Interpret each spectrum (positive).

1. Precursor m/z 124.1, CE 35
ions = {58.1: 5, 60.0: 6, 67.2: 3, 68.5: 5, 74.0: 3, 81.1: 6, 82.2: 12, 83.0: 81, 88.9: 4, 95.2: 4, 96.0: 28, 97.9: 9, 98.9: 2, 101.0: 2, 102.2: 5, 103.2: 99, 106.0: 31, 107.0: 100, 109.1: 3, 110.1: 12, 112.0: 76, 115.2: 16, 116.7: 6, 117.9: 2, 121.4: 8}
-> Best ion formula, uncertain: C6H10N3+. This spectrum alone may not be enough to confirm it. Retention time: 26.5 min.

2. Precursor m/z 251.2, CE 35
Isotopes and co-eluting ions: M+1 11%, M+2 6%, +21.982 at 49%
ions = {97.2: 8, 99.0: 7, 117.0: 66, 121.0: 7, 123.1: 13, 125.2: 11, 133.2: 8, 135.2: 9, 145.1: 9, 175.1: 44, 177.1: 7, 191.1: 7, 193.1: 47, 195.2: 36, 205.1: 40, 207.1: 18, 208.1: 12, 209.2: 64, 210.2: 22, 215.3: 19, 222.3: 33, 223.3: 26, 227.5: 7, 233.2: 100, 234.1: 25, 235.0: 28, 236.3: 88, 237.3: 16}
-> Best ion formula, uncertain: C12H27O5+. This spectrum alone may not be enough to confirm it. Retention time: 25.7 min.

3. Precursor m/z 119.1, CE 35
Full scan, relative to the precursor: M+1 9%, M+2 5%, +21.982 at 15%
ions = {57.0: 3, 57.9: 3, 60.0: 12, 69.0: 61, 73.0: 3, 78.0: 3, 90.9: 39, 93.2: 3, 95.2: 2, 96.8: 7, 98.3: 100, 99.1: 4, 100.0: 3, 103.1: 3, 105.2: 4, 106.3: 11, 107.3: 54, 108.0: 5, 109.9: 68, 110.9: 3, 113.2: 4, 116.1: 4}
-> Best ion formula, uncertain: C6H15O2+. This spectrum alone may not be enough to confirm it. Retention time: 25.8 min.

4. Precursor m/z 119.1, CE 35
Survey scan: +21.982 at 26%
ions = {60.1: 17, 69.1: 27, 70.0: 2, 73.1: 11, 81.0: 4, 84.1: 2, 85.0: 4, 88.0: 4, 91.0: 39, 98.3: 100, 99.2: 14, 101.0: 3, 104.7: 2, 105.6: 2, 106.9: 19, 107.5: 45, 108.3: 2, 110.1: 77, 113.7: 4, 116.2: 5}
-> Best ion formula, uncertain: C6H15O2+. This spectrum alone may not be enough to confirm it. Retention time: 25.2 min.

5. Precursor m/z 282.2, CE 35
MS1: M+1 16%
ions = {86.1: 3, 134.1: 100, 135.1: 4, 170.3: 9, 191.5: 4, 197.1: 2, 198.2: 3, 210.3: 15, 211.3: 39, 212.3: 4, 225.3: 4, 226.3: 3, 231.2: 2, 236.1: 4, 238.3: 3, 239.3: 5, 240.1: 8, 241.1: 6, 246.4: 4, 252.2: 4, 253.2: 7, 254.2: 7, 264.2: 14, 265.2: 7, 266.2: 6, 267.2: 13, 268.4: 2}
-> Best ion formula, uncertain: C20H28N+. This spectrum alone may not be enough to confirm it. Retention time: 26.7 min.

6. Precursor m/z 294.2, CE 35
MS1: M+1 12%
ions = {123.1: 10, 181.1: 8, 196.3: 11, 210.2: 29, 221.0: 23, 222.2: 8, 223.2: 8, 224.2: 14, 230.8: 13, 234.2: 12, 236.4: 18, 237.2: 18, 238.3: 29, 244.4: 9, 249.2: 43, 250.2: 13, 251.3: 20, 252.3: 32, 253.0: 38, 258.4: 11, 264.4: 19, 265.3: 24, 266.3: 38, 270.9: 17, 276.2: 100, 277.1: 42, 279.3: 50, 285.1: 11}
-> Best ion formula, uncertain: C13H28NO6+. This spectrum alone may not be enough to confirm it. Retention time: 25.4 min.

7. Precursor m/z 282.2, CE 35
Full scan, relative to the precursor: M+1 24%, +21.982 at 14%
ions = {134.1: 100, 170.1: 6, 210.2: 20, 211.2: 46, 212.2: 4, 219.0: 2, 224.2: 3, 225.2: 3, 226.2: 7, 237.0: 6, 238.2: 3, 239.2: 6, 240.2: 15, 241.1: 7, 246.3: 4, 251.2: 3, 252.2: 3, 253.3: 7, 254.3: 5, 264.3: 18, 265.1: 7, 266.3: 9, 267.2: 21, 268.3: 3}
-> Best ion formula, uncertain: C20H28N+. This spectrum alone may not be enough to confirm it. Retention time: 25.9 min.

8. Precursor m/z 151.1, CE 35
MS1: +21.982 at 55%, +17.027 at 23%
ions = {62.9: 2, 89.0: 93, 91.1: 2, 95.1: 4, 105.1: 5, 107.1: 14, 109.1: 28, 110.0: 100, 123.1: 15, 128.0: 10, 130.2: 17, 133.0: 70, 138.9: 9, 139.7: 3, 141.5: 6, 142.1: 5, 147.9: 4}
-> Best ion formula, uncertain: C6H15O4+. This spectrum alone may not be enough to confirm it. Retention time: 25.0 min.

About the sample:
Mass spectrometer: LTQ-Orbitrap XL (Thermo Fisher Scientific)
This injection: blank injection
Study: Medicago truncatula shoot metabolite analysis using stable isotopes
